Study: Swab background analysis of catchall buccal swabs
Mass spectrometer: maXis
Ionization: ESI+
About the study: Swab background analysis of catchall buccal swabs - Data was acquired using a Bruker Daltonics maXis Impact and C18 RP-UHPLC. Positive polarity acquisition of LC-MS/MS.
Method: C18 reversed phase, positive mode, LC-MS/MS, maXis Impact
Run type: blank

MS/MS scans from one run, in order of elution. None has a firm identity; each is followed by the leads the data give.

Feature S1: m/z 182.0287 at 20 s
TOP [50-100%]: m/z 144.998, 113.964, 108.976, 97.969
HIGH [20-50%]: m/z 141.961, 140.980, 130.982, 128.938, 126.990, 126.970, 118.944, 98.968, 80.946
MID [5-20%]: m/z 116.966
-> Tentative formulas, best first: C8H8NO2S+ (34% of fragment height).

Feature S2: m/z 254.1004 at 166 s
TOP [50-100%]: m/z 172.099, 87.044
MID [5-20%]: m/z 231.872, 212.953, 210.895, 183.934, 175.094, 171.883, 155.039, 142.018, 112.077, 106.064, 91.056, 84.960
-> By mass alone: 87.044 C4H7O2+. Tentative formulas, best first: C12H16NO5+ (46% of fragment height).

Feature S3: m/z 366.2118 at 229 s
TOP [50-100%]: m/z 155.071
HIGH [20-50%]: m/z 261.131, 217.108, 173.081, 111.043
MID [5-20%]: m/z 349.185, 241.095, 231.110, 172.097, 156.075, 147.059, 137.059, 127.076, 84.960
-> Tentative composition C16H32NO8+.
Annotated peaks: 349.185: C16H29O8+; 261.131: C12H21O6+; 241.095: C8H17O8+; 217.108: C10H17O5+; 173.081: C8H13O4+; 172.097: C8H14NO3+; 155.071: C8H11O3+; 137.059: C8H9O2+; 127.076: C7H11O2+; 111.043: C6H7O2+
Candidates, with the chance of each: 11% NCCOCCOCCOCCOCCOC(=O)CCCCC(=O)O as [M+H]+; 7% CC(C)(C)OC(=O)COCCOCCOC(=O)CCCCC(=O)O as [M+NH4]+; 82% something else
